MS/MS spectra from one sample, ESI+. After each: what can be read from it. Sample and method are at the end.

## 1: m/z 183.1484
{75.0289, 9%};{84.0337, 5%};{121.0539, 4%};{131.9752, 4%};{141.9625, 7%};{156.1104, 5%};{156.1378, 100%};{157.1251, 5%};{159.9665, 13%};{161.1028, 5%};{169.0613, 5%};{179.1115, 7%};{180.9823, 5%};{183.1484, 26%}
Losses from the precursor: HCN to 156.1378. Likely formula C10H18N2O ([M+H]+, ion C10H19N2O+). This scan alone may not settle the call. (p = 0.89). Elutes at 183 s.

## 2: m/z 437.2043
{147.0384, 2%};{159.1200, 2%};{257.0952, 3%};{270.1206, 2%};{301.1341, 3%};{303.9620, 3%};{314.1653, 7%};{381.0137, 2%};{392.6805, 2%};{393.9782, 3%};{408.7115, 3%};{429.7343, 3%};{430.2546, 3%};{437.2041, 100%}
Ion formula probably C23H30N2NaO5+. This scan alone may not settle the call. Elutes at 183 s.

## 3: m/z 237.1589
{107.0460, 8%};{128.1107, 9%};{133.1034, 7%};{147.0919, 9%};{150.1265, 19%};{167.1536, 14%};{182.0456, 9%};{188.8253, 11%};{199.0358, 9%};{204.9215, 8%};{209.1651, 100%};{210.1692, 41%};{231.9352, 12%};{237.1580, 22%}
Losses from the precursor: CO to 209.1651. Ion formula probably C13H21N2O2+. (p = 0.55). Elutes at 183 s.

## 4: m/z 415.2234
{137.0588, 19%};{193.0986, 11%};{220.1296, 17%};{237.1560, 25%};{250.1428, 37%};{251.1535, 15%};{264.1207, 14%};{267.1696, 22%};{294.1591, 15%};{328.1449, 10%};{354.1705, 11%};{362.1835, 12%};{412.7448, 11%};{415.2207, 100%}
Ion formula probably C23H31N2O5+. This scan alone may not settle the call. Elutes at 183 s.

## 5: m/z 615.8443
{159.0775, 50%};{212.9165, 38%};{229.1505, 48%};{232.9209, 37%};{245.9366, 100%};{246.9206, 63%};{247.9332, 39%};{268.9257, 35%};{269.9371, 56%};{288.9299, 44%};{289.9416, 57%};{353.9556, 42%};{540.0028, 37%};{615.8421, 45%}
Likely inorganic or metal-containing ion. (p = 0.65). Elutes at 184 s.

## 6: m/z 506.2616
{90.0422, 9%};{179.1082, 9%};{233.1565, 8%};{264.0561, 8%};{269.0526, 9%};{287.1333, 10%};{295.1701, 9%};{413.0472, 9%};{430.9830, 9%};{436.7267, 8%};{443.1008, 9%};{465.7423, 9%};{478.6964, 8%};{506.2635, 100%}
Ion formula probably C27H37N3NaO5+. Another ion of the same compound would help confirm this. Elutes at 185 s.

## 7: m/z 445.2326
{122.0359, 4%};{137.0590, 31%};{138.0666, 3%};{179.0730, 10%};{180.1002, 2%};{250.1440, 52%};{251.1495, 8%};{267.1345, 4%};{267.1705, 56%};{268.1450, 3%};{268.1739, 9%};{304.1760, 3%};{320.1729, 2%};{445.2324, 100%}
Peaks explained: 304.1760 C14H26NO6+, 267.1705 C14H23N2O3+, 267.1345 C13H19N2O4+, 250.1440 C14H20NO3+, 137.0590 C8H9O2+. [M+H]+ of C24H32N2O6; best candidate, uncertain: JBIR-94, COc1cc(CCC(=O)NCCCCNC(=O)CCc2ccc(O)c(OC)c2)ccc1O. Likely class: Phenols. (p = 0.64). Elutes at 187 s.
Possible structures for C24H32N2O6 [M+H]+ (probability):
- JBIR-94, COc1cc(CCC(=O)NCCCCNC(=O)CCc2ccc(O)c(OC)c2)ccc1O 64%
- other 36%

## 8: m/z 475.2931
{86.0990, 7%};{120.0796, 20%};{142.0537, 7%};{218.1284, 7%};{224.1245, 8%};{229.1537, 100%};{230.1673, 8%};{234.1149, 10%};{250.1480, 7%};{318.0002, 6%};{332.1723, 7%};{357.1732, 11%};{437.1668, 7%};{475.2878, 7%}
Ion formula probably C25H39N4O5+. This scan alone may not settle the call. (p = 0.73). Elutes at 188 s.

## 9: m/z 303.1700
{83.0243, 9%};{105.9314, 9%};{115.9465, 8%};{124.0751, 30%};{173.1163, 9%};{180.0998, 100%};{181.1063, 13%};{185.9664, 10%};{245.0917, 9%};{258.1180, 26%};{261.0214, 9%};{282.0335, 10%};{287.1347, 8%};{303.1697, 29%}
Assigned ions: 245.0917 C13H13N2O3+, 124.0751 C7H10NO+, 83.0243 C3H3N2O+. Ion formula probably C17H23N2O3+. Much of the strong signal is not assigned to this ion. Elutes at 193 s.

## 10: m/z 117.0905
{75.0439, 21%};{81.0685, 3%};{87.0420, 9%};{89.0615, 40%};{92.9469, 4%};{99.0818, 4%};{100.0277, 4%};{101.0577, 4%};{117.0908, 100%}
Losses from the precursor: C3H6 to 75.0439. The ion is C6H13O2+. This scan alone may not settle the call. Elutes at 195 s.

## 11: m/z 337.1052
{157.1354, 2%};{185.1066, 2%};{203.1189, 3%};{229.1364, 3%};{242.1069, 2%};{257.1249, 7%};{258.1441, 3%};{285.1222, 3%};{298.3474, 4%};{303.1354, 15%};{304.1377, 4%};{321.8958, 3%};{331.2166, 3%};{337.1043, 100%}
Ion formula probably C18H18NaO5+. Another ion of the same compound would help confirm this. Elutes at 196 s.

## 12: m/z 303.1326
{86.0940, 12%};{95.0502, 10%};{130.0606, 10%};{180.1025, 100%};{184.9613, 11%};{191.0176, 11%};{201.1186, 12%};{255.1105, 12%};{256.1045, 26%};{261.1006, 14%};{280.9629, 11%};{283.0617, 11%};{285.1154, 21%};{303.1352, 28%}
Ion formula probably C16H19N2O4+. This scan alone may not settle the call. Elutes at 198 s.

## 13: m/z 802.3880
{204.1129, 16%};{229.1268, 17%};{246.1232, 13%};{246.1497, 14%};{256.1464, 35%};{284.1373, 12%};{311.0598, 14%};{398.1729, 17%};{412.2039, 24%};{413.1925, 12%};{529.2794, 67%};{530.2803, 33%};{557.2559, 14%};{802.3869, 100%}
Likely formula C40H51N9O9 ([M+H]+, ion C40H52N9O9+). Likely class: Carboxylic acids and derivatives. This scan alone may not settle the call. (p = 0.90). Elutes at 208 s.

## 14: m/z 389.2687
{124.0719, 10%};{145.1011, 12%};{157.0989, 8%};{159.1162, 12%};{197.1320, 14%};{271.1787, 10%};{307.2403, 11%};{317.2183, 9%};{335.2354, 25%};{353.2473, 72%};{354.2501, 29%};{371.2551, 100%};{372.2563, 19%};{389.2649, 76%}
Losses from the precursor: 2 H2O to 353.2473. By mass alone: 159.1162 C12H15+, 145.1011 C11H13+. Formula: undetermined. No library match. Elutes at 217 s.

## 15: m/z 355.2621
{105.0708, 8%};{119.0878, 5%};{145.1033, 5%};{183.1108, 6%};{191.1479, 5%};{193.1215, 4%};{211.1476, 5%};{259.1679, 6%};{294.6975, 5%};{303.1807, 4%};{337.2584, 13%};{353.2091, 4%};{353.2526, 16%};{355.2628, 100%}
The ion is C24H35O2+. This scan alone may not settle the call. Elutes at 219 s.

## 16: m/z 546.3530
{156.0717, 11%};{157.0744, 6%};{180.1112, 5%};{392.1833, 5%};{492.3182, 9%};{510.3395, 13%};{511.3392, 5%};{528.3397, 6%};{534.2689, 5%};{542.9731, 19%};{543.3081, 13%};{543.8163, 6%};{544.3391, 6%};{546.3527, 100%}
Ion formula probably C30H48N3O6+. Elutes at 223 s.

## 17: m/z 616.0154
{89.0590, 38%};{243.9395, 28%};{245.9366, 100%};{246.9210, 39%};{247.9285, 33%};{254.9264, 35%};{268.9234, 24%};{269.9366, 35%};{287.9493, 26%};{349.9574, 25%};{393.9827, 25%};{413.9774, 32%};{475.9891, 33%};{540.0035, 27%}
Likely inorganic or metal-containing ion. (p = 0.65). Elutes at 230 s.

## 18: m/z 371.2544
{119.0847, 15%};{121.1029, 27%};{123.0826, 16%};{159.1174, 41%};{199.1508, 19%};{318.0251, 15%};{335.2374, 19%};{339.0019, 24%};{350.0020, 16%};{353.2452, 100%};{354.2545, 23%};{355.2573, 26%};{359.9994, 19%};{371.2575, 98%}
Losses from the precursor: H2O to 353.2452. By mass alone: 159.1174 C12H15+. Formula candidates: C19H35N2O5+ (score 0.73, explains 36%). If right, neutral C19H34N2O5, [M+H]+. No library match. Elutes at 234 s.

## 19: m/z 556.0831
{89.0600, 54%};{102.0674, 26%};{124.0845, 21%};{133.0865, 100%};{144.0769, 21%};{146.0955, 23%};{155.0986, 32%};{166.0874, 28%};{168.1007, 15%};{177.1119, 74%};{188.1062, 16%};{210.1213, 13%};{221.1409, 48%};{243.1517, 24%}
By mass alone: 166.0874 C9H12NO2+, 133.0865 C6H13O3+, 89.0600 C4H9O2+. Possible markers: 133.0865 (polyethylene glycol unit), 89.0600 (polyethylene glycol unit). Formula: undetermined. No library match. Elutes at 239 s.

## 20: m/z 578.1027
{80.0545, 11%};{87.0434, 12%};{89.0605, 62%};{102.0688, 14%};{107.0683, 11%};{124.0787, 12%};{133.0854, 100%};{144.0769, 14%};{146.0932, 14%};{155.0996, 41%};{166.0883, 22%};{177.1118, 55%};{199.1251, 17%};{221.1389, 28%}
By mass alone: 89.0605 C4H9O2+, 87.0434 C4H7O2+. Possible markers: 89.0605 (polyethylene glycol unit). Formula: undetermined. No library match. Elutes at 241 s.

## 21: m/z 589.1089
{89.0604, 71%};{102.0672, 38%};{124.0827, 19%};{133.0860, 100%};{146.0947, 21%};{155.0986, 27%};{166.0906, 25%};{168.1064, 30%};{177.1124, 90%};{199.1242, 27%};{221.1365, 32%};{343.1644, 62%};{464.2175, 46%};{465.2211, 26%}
By mass alone: 89.0604 C4H9O2+. Possible markers: 89.0604 (polyethylene glycol unit). Formula: undetermined. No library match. Elutes at 241 s.

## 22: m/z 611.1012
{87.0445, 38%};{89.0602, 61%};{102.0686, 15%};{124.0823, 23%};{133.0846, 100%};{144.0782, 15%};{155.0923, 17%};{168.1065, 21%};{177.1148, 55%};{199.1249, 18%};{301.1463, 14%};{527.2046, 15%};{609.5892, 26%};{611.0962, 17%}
By mass alone: 155.0923 C6H11N4O+, 89.0602 C4H9O2+, 87.0445 C4H7O2+. Possible markers: 89.0602 (polyethylene glycol unit). Formula: undetermined. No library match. Elutes at 243 s.

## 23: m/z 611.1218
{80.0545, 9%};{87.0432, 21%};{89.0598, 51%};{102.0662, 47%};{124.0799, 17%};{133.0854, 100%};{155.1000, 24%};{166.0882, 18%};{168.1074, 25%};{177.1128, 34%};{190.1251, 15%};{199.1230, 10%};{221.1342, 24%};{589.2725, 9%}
By mass alone: 89.0598 C4H9O2+, 87.0432 C4H7O2+. Possible markers: 89.0598 (polyethylene glycol unit). Formula: undetermined. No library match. Elutes at 243 s.

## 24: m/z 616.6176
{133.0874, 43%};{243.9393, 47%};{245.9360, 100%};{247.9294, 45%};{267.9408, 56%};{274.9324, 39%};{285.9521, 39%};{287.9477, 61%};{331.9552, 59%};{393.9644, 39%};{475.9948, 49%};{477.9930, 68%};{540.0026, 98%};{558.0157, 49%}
Likely inorganic or metal-containing ion. This scan alone may not settle the call. (p = 0.75). Elutes at 244 s.

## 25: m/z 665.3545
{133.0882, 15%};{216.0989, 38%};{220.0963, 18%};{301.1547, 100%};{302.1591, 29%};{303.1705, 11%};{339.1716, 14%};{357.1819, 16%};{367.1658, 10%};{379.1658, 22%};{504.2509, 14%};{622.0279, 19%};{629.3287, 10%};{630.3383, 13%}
[M+H]+ of C37H44N8O4; best candidate, uncertain: Fenebrutinib, CC1CN(C2COC2)CCN1c1ccc(Nc2cc(-c3ccnc(N4CCn5c(cc6c5CC(C)(C)C6)C4=O)c3CO)cn(C)c2=O)nc1. This scan alone may not settle the call. (p = 0.52). Elutes at 244 s.
Possible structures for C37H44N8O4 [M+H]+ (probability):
- Fenebrutinib, CC1CN(C2COC2)CCN1c1ccc(Nc2cc(-c3ccnc(N4CCn5c(cc6c5CC(C)(C)C6)C4=O)c3CO)cn(C)c2=O)nc1 52%
- other 48%

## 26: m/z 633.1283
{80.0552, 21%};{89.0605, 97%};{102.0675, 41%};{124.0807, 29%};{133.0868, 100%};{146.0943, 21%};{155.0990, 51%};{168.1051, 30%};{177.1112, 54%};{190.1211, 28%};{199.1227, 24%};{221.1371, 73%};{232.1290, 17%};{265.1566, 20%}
By mass alone: 133.0868 C6H13O3+, 89.0605 C4H9O2+. Possible markers: 133.0868 (polyethylene glycol unit), 89.0605 (polyethylene glycol unit). Formula: undetermined. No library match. Elutes at 244 s.

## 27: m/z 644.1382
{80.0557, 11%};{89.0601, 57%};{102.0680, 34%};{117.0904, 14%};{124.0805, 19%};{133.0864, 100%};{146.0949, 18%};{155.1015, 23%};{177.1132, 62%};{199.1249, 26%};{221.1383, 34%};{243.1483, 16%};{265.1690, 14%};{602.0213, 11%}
By mass alone: 133.0864 C6H13O3+, 89.0601 C4H9O2+. Possible markers: 133.0864 (polyethylene glycol unit), 89.0601 (polyethylene glycol unit). Formula: undetermined. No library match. Elutes at 245 s.

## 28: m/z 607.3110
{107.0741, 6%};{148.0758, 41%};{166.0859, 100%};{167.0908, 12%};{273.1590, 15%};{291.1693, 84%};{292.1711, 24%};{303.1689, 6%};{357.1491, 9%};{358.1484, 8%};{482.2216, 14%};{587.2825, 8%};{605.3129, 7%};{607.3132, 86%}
Fragments: 357.1491 C24H21O3+, 303.1689 C17H23N2O3+, 291.1693 C16H23N2O3+, 273.1590 C16H21N2O2+, 166.0859 C9H12NO2+, 148.0758 C9H10NO+. Ion formula probably C33H43N4O7+. Likely class: Tetrapyrroles and derivatives. (p = 0.88). Elutes at 246 s.

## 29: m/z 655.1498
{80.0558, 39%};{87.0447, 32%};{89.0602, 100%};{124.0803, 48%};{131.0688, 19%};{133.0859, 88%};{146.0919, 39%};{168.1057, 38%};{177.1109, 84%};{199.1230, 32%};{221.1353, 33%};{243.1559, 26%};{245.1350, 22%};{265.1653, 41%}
By mass alone: 146.0919 C5H12N3O2+, 89.0602 C4H9O2+, 87.0447 C4H7O2+. Possible markers: 89.0602 (polyethylene glycol unit). Formula: undetermined. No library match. Elutes at 246 s.

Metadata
Organism: Homo sapiens
MS platform: impact
Study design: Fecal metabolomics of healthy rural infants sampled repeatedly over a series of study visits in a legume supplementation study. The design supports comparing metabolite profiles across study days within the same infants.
Sample: clinical group: healthy; extract: ethanol-water (9:1); material: feces; method: C18 reverse phase, ESI positive, Maxis Impact HD; time: day 6
Title: Malawi Legume Study
